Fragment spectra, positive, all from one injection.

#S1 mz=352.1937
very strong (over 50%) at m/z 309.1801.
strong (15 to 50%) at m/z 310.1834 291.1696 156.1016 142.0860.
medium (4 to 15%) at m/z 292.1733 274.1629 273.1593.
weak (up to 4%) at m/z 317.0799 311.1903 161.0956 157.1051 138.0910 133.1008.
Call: Ion formula probably C18H27N2O5+. The selected precursor is its M+1 isotope peak. Confidence 0.52. Retention 267 s.

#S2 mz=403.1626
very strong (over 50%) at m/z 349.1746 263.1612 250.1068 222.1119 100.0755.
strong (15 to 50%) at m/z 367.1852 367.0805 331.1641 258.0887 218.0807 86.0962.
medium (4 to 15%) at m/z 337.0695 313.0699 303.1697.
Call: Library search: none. Formula: undetermined. Neutral losses: HCl to 367.1852. Low-mass fragments fit 100.0755 C5H10NO+, 86.0962 C5H12N+. Retention 213 s.

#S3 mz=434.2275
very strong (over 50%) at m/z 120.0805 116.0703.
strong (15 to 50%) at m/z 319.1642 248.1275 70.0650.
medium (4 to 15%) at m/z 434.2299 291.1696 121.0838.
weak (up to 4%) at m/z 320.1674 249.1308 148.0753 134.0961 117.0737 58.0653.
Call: Ion formula probably C22H32N3O6+. Confidence 0.51. Retention 215 s.
Peak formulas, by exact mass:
  70.0650 C4H8N+
  116.0703 C5H10NO2+
  120.0805 C8H10N+
  248.1275 C14H18NO3+
  291.1696 C16H23N2O3+
  319.1642 C17H23N2O4+
  434.2299 C22H32N3O6+ precursor

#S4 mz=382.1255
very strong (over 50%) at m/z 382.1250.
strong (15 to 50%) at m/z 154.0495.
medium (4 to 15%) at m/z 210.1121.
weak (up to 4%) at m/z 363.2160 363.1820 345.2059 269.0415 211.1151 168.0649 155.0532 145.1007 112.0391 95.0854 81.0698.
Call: Ion C16H25KNO7+, likely [M+K]+ of C16H25NO7; structure open. Another ion of the same compound would help confirm this. Confidence 0.72. Retention 234 s.
Peak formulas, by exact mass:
  95.0854 C7H11+
  112.0391 C5H6NO2+
  145.1007 C11H13+
  154.0495 C7H8NO3+
  168.0649 C8H10NO3+
  210.1121 C11H16NO3+
  269.0415 C10H14KO6+
  382.1250 C16H25KNO7+ precursor

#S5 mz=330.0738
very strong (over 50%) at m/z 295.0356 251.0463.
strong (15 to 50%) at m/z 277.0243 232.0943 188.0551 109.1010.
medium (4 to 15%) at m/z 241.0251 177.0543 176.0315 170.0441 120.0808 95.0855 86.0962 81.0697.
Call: Ion formula probably C14H17ClNO6+. A better scan would help confirm this. Confidence 0.79. Retention 222 s.
Peak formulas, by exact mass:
  81.0697 C6H9+
  95.0855 C7H11+
  109.1010 C8H13+
  170.0441 C7H8NO4+
  177.0543 C10H9O3+
  188.0551 C7H10NO5+
  241.0251 C11H10ClO4+ (loss of C3H7NO2)
  251.0463 C13H12ClO3+ (loss of CH5NO3)
  295.0356 C14H12ClO5+ (loss of H2O + NH3)

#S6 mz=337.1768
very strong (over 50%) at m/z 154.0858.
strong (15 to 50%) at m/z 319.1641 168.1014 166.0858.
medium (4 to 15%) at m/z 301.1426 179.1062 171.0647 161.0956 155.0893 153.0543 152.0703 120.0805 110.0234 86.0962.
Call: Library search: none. Formula: undetermined. Low-mass fragments fit 171.0647 C8H11O4+, 154.0858 C8H12NO2+, 153.0543 C8H9O3+, 152.0703 C8H10NO2+, 120.0805 C8H10N+, 86.0962 C5H12N+. Retention 208 s.

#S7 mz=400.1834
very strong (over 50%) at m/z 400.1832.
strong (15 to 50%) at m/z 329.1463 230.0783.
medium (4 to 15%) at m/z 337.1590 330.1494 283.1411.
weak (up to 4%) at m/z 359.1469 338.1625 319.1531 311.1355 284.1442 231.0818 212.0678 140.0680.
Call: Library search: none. Tentative formulas, best first: C19H27N3NaO5+ (70% of fragment height). Retention 230 s.

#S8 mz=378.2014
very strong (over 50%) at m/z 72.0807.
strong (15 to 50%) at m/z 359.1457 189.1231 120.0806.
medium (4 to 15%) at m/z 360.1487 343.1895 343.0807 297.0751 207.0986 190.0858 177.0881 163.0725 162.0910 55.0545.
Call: Ion formula probably C19H28N3O5+. Confidence 0.59. Retention 230 s.
Peak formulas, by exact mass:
  55.0545 C4H7+
  72.0807 C4H10N+
  120.0806 C8H10N+
  162.0910 C10H12NO+
  189.1231 C8H17N2O3+
  190.0858 C11H12NO2+

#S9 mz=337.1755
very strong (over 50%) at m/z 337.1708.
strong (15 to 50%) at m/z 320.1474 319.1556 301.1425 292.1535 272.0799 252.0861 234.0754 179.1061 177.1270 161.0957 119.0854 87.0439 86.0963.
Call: Probably not a sample metabolite as such: calcium adduct ion, CaC14H30N2O3Na+. Confidence 0.56. Retention 246 s.

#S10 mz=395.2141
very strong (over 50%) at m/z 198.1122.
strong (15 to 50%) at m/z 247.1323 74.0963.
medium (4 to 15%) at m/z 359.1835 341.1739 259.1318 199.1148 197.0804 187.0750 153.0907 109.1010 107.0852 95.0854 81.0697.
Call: Possibly a dimer of the ion at 198.1122. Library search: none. Formula: undetermined. Low-mass fragments fit 153.0907 C9H13O2+, 109.1010 C8H13+, 107.0852 C8H11+, 95.0854 C7H11+, 81.0697 C6H9+, 74.0963 C4H12N+. Retention 248 s.

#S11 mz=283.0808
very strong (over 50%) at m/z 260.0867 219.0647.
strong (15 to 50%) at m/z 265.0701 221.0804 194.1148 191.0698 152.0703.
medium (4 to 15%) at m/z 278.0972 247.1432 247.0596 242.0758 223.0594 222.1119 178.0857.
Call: Ion C13H15O7+, likely [M+H]+ of C13H14O7; structure open. Confidence 0.98. Retention 206 s.
Peak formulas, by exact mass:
  191.0698 C11H11O3+ (loss of C2H4O4)
  219.0647 C12H11O4+ (loss of CH2O2 + H2O)
  221.0804 C12H13O4+ (loss of CH2O3)
  223.0594 C11H11O5+ (loss of C2H4O2)
  247.0596 C13H11O5+ (loss of 2 H2O)
  265.0701 C13H13O6+ (loss of H2O)

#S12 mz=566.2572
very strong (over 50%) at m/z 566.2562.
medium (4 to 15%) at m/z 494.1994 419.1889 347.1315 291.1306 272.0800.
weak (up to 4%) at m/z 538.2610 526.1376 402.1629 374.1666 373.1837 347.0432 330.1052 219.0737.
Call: Ion formula probably C27H37N5NaO7+. Confidence 0.51. Retention 250 s.
Peak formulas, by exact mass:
  219.0737 C9H12N2NaO3+
  272.0800 C17H13NaO2+•
  291.1306 C13H20N2NaO4+
  330.1052 C14H17N3NaO5+
  347.1315 C14H20N4NaO5+
  373.1837 C17H26N4NaO4+
  374.1666 C14H24N5O7+
  402.1629 C18H25N3NaO6+
  419.1889 C18H28N4NaO6+
  494.1994 C23H29N5NaO6+ (loss of C4H8O)
  538.2610 C26H37N5NaO6+ (loss of CO)
  566.2562 C27H37N5NaO7+ precursor

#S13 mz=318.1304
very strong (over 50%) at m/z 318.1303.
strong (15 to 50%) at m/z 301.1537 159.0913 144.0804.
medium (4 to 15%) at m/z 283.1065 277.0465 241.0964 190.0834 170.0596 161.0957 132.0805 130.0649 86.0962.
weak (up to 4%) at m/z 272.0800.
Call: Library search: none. Formula: undetermined. Low-mass fragments fit 159.0913 C10H11N2+, 144.0804 C10H10N+, 132.0805 C9H10N+, 130.0649 C9H8N+, 86.0962 C5H12N+. Retention 201 s.

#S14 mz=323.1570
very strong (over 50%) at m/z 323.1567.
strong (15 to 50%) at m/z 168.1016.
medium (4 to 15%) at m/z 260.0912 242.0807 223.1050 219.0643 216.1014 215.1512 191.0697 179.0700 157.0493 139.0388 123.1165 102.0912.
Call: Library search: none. Formula: undetermined. Low-mass fragments fit 157.0493 C7H9O4+, 139.0388 C7H7O3+, 123.1165 C9H15+, 102.0912 C5H12NO+. Retention 188 s.

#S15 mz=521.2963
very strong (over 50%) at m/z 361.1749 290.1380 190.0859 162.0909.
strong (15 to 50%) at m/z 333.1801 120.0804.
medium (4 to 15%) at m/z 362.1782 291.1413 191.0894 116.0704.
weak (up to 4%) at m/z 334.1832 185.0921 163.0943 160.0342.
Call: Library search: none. Tentative formulas, best first: C26H41N4O7+ (95% of fragment height). Low-mass fragments fit 120.0804 C8H10N+. Retention 259 s.

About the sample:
Species: Alternaria
Acquired on: Q Exactive
Study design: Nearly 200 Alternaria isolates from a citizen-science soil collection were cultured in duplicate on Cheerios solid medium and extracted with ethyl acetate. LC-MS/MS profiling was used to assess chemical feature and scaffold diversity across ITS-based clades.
Time: 3 weeks
Extract: ethyl acetate
Method: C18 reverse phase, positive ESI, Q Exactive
Material: fungal culture extract
Project: Chemical and Genetic Fungal Diversity
